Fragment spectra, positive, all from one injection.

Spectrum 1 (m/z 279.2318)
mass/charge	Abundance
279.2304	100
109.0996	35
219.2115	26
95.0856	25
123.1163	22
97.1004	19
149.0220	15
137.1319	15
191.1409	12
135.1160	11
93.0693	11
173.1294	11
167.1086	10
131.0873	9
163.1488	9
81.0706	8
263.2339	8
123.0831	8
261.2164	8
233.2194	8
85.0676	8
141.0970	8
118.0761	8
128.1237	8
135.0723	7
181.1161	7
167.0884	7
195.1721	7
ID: The ion is C18H31O2+. It comes off at 6.3 min.

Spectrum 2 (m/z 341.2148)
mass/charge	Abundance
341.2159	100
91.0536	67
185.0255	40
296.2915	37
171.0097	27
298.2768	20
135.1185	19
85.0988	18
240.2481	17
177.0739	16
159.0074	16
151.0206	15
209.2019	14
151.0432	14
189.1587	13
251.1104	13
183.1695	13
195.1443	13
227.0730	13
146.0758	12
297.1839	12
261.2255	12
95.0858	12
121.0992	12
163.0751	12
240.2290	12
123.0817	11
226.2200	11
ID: Best ion formula, uncertain: C19H33O3S+. It comes off at 6.3 min.

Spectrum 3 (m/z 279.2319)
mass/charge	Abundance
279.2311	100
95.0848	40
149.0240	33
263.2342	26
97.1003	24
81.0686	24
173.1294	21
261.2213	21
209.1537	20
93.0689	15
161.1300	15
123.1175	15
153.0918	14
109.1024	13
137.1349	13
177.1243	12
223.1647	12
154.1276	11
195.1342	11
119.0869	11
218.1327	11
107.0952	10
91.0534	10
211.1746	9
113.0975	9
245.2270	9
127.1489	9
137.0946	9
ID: The ion is C18H31O2+. It comes off at 6.3 min.

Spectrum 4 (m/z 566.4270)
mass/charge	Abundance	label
227.1743	100
566.4255	100	C30H56N5O5+ (precursor)
199.1799	50	C11H23N2O+
340.2605	46	C18H34N3O3+
487.3593	43
453.3428	22	C24H45N4O4+
488.3633	17
341.2631	17
538.4306	16	C29H56N5O4+ (CO lost)
228.1766	15
177.1125	13
295.2404	12	C22H31+
454.3529	11
408.3298	10
267.2404	10
521.4012	10
133.0872	9
119.0850	9	C9H11+
209.1187	9
425.3475	9	C23H45N4O3+
539.4366	9
169.1580	8	C11H21O+
200.1811	8
211.2044	8
229.2194	8
86.0948	8
205.1210	7
165.0895	7
ID: [M+H]+ of C30H55N5O5; a weak lead is Viscumamide, CCC(C)C1NC(=O)C(CC(C)C)NC(=O)C(C(C)CC)NC(=O)C(CC(C)C)NC(=O)C(CC(C)C)NC1=O or something close to it. It comes off at 6.4 min.
Chance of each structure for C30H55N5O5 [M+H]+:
- CC(C)CC1NC(=O)C(CC(C)C)NC(=O)C(CC(C)C)NC(=O)C(CC(C)C)NC(=O)C(CC(C)C)NC1=O 0.19
- Viscumamide, CCC(C)C1NC(=O)C(CC(C)C)NC(=O)C(C(C)CC)NC(=O)C(CC(C)C)NC(=O)C(CC(C)C)NC1=O 0.13
- Clavatustide C, CCC(C)C1NC(=O)C(CC(C)C)NC(=O)C(CC(C)C)NC(=O)C(CC(C)C)NC(=O)C(C(C)CC)NC1=O 0.07
- Cyclo-(L-Ile-Leu-Leu-Leu-Leu), CCC(C)C1NC(=O)C(CC(C)C)NC(=O)C(CC(C)C)NC(=O)C(CC(C)C)NC(=O)C(CC(C)C)NC1=O 0.07
- none of these 0.54

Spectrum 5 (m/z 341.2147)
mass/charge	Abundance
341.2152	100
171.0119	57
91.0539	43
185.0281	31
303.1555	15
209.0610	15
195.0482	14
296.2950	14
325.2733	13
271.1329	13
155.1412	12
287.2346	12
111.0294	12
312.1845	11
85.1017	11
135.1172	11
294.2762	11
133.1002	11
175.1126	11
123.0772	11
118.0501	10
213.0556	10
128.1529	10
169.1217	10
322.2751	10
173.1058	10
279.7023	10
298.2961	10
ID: Best ion formula, uncertain: C19H33O3S+. It comes off at 6.4 min.

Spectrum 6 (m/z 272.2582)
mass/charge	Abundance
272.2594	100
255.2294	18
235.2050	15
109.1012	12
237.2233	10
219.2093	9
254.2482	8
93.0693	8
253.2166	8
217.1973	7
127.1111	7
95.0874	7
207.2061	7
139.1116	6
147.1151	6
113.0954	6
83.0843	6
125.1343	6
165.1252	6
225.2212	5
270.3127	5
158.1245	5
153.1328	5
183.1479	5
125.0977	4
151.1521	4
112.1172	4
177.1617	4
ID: The ion is C16H34NO2+. It comes off at 6.4 min.

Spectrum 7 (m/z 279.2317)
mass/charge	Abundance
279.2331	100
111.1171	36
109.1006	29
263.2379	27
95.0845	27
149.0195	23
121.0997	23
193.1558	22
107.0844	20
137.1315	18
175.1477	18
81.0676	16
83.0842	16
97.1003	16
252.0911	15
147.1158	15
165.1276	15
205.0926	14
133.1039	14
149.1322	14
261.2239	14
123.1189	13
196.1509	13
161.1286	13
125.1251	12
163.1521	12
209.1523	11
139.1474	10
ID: The ion is C18H31O2+. It comes off at 6.4 min.

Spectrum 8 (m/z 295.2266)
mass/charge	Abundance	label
277.2166	100	C18H29O2+ (H2O lost)
179.1418	44
278.2209	30
295.2268	29	C18H31O3+ (precursor)
99.0799	18	C6H11O+
151.1124	17	C10H15O+
279.2294	15
135.1185	15
107.0847	13	C8H11+
149.1335	13	C11H17+
249.2194	12
95.0836	12
241.1944	12	C18H25+ (3 H2O lost)
161.1316	11	C12H17+
189.1292	10
147.1147	8
109.0995	8
117.0676	8
293.2048	8
133.0997	7
235.1677	7
131.0885	7
173.1307	7
259.2072	6	C18H27O+ (2 H2O lost)
105.0706	6	C8H9+
185.1317	6
181.1240	6
207.1408	6
ID: The ion is C18H31O3+. A better scan would help confirm this. It comes off at 6.4 min.

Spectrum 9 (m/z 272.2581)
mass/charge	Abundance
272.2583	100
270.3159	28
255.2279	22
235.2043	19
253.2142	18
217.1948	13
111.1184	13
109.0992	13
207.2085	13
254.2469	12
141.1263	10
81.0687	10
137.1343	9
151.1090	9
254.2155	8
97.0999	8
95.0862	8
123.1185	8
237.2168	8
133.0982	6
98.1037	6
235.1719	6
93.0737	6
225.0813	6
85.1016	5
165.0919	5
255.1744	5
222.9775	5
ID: The ion is C16H34NO2+. A better scan would help confirm this. It comes off at 6.4 min.

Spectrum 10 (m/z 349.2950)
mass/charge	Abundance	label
195.1237	100	C8H19O5+
89.0602	19
133.0844	15
196.1247	11
177.1123	6
107.0687	6
151.0990	4
349.2973	4	C19H41O5+ (precursor)
134.0898	3
ID: Ion C19H41O5+, likely [M+H]+ of C19H40O5; structure open. A better scan would help confirm this. It comes off at 6.5 min.
Chance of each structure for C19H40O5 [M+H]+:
- 2-[2-[2-(2-undecoxyethoxy)ethoxy]ethoxy]ethanol, CCCCCCCCCCCOCCOCCOCCOCCO 0.30
- 2-[2-[2-[2-(3-methyldecoxy)ethoxy]ethoxy]ethoxy]ethanol, CCCCCCCC(C)CCOCCOCCOCCOCCO 0.06
- 2-[2-[2-[2-(2-methyldecoxy)ethoxy]ethoxy]ethoxy]ethanol, CCCCCCCCC(C)COCCOCCOCCOCCO 0.04
- 2-[2-[2-(2-undecan-5-yloxyethoxy)ethoxy]ethoxy]ethanol, CCCCCCC(CCCC)OCCOCCOCCOCCO 0.03
- 2-[2-[2-[2-(4-methyldecoxy)ethoxy]ethoxy]ethoxy]ethanol, CCCCCCC(C)CCCOCCOCCOCCOCCO 0.03
- none of these 0.54

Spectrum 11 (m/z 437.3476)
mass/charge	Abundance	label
133.0851	100	C6H13O3+
227.2005	99	C14H27O2+
437.3481	91	C23H49O7+ (precursor)
89.0585	61
283.1768	59	C12H27O7+
177.1118	42	C8H17O4+
243.2319	31	C15H31O2+
435.3116	28
284.1792	21
375.2860	18
228.2014	15
113.1313	13
85.0995	12
239.1471	12
287.2560	12
421.3150	10	C22H45O7+ (CH4 lost)
117.0905	9	C6H13O2+
96.0899	9
244.2416	9
418.3457	9
265.1660	9	C12H25O6+
417.3531	9
399.3337	8
90.0622	8
357.2706	8
99.1134	8
195.1238	8	C8H19O5+
409.3494	7
ID: Best ion formula, uncertain: C23H49O7+. A better scan would help confirm this. It comes off at 6.7 min.
Chance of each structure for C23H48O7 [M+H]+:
- CCCCCCC(CCCC)OCCOCCOCCOCCOCCOCCO 0.13
- CCCCCCCCCCCOCCOCCOCCOCCOCCOCCO 0.09
- CCCCCCOCCOCCOCCOCC(O)COCCOCCCCCC 0.06
- 1,3-bis[2-(2-hexoxyethoxy)ethoxy]propan-2-ol, CCCCCCOCCOCCOCC(O)COCCOCCOCCCCCC 0.04
- CCCCCCCCCCCCOCC(O)COCCOCCOCCOCCO 0.04
- none of these 0.64

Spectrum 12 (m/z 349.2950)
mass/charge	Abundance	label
195.1217	100	C8H19O5+
349.2946	74	C19H41O5+ (precursor)
133.0851	57
89.0597	37
155.1782	16
177.1130	16
99.1135	11
196.1228	11
107.0704	10	C4H11O3+
291.2468	10
135.0546	10
85.1001	10	C6H13+
151.1530	9
113.1354	9
134.0920	9
109.1043	9
228.2046	9
347.3541	9
178.1219	9
155.1040	8
331.2618	8
222.1975	8
260.1307	8
338.1490	8
207.1756	8
332.6838	8
347.1924	8
283.1708	8
ID: Best ion formula, uncertain: C19H41O5+. Likely class: Organooxygen compounds. It comes off at 6.7 min.
Chance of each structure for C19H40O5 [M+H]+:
- 2-[2-[2-(2-undecoxyethoxy)ethoxy]ethoxy]ethanol, CCCCCCCCCCCOCCOCCOCCOCCO 0.18
- 2-[2-[2-[2-(3-methyldecoxy)ethoxy]ethoxy]ethoxy]ethanol, CCCCCCCC(C)CCOCCOCCOCCOCCO 0.05
- 2-[2-[2-[2-(2-methyldecoxy)ethoxy]ethoxy]ethoxy]ethanol, CCCCCCCCC(C)COCCOCCOCCOCCO 0.05
- 2-[2-[2-[2-(2-ethylnonoxy)ethoxy]ethoxy]ethoxy]ethanol, CCCCCCCC(CC)COCCOCCOCCOCCO 0.03
- 2-[2-[2-[2-(4-methyldecoxy)ethoxy]ethoxy]ethoxy]ethanol, CCCCCCC(C)CCCOCCOCCOCCOCCO 0.03
- none of these 0.66

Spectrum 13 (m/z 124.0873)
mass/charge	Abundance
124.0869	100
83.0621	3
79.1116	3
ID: The ion is C6H10N3+. A better scan would help confirm this. It comes off at 8.9 min.

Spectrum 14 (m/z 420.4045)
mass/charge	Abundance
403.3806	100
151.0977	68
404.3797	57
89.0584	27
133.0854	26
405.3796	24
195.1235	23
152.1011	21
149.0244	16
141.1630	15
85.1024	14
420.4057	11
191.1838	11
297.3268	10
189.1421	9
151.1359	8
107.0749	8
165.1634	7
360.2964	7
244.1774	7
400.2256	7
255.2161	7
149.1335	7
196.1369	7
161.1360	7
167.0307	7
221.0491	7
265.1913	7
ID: Best ion formula, uncertain: C24H54NO4+. A better scan would help confirm this. It comes off at 8.9 min.

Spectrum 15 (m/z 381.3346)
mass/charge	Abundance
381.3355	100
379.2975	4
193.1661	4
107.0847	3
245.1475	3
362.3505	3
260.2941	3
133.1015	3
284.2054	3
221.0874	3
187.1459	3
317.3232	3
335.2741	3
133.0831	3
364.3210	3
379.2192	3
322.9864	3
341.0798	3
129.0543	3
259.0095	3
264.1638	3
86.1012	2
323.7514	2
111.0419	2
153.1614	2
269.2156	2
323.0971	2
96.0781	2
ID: Best ion formula, uncertain: C22H46NaO3+. This ion alone may not settle the call. It comes off at 9.0 min.

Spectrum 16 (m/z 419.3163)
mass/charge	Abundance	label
149.0225	100	C8H5O3+
217.1580	80	C15H21O+
127.1475	49	C9H19+
403.3775	47
173.1326	31	C13H17+
293.1752	29	C17H25O4+
133.0852	24
275.1646	22	C17H23O3+
175.1476	20	C13H19+
85.1003	19	C6H13+
417.2575	17
199.1448	15
419.3147	13	C26H43O4+ (precursor)
218.1620	12
151.0966	11	C6H15O4+
123.0837	11
202.1433	11
123.1133	11
417.2977	11
196.1256	10	C15H16+•
231.1720	9
159.1195	9
113.1383	9
150.0298	8
195.1218	8
191.1186	8
175.1134	8
184.1311	8
ID: Best ion formula, uncertain: C26H43O4+. It comes off at 9.0 min.

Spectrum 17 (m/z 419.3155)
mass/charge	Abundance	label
127.1480	100	C9H19+
149.0230	85	C8H5O3+
85.1004	43	C6H13+
217.1585	33	C15H21O+
293.1761	20	C17H25O4+
275.1636	19	C17H23O3+
167.0318	13
128.1507	13
175.1494	8
294.1759	7
419.3208	7
119.0890	7
150.0326	7
191.1817	7
403.3846	7
321.1429	7
276.1606	6
417.3123	6
325.2494	6
173.1274	6
417.2864	6
107.0867	6
147.1167	5	C11H15+
218.1633	5
295.1748	5
151.0241	5
405.3579	5
109.1006	5	C8H13+
ID: [M+H]+ of C26H42O4; a weak lead is Diisononyl phthalate, CC(C)CCCCCCOC(=O)c1ccccc1C(=O)OCCCCCCC(C)C or something close to it. It comes off at 9.0 min.
Chance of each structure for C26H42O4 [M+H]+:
- Diisononyl phthalate, CC(C)CCCCCCOC(=O)c1ccccc1C(=O)OCCCCCCC(C)C 0.41
- Bis(3,5,5-trimethylhexyl) phthalate, CC(CCOC(=O)c1ccccc1C(=O)OCCC(C)CC(C)(C)C)CC(C)(C)C 0.06
- Di(2,6-dimethyl-4-heptyl) phthalate, CC(C)CC(CC(C)C)OC(=O)c1ccccc1C(=O)OC(CC(C)C)CC(C)C 0.03
- bis(4,6-dimethylheptyl) benzene-1,2-dicarboxylate, CC(C)CC(C)CCCOC(=O)c1ccccc1C(=O)OCCCC(C)CC(C)C 0.03
- none of these 0.47

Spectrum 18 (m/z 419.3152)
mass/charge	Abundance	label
149.0233	100	C8H5O3+
127.1482	71	C9H19+
85.1008	56	C6H13+
217.1600	30	C15H21O+
275.1642	17	C17H23O3+
293.1748	17	C17H25O4+
173.1348	12
419.3132	12	C26H43O4+ (precursor)
167.0321	11
150.0268	8
161.1312	6
276.1726	6
128.1524	6
417.2597	6
175.1498	5
294.1767	5
135.1136	5
159.1198	5
185.1305	4
403.3553	4
109.1020	4
151.0953	4
321.1404	4
311.2374	4
86.1044	4
133.0830	3
417.3152	3
149.0593	3
ID: [M+H]+ of C26H42O4; a weak lead is Diisononyl phthalate, CC(C)CCCCCCOC(=O)c1ccccc1C(=O)OCCCCCCC(C)C or something close to it. It comes off at 9.1 min.
Chance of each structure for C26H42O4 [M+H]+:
- Diisononyl phthalate, CC(C)CCCCCCOC(=O)c1ccccc1C(=O)OCCCCCCC(C)C 0.41
- Bis(3,5,5-trimethylhexyl) phthalate, CC(CCOC(=O)c1ccccc1C(=O)OCCC(C)CC(C)(C)C)CC(C)(C)C 0.06
- Di(2,6-dimethyl-4-heptyl) phthalate, CC(C)CC(CC(C)C)OC(=O)c1ccccc1C(=O)OC(CC(C)C)CC(C)C 0.03
- bis(4,6-dimethylheptyl) benzene-1,2-dicarboxylate, CC(C)CC(C)CCCOC(=O)c1ccccc1C(=O)OCCCC(C)CC(C)C 0.03
- none of these 0.47

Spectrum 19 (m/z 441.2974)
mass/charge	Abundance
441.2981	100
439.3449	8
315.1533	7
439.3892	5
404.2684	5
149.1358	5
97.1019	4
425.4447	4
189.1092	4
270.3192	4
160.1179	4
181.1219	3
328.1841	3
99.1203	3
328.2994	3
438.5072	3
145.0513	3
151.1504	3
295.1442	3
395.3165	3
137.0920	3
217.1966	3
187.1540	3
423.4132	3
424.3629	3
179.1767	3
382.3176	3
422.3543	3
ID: Best ion formula, uncertain: C26H42NaO4+. A better scan would help confirm this. It comes off at 9.1 min.

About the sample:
Listed for the study as a whole: Homo sapiens, environmental samples
Acquired on: maXis
Preparation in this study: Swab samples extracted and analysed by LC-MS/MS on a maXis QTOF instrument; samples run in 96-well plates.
Material: house wall surface
Title: Amazon skin and environmental samples
Keywords: Amazon, skin, environment
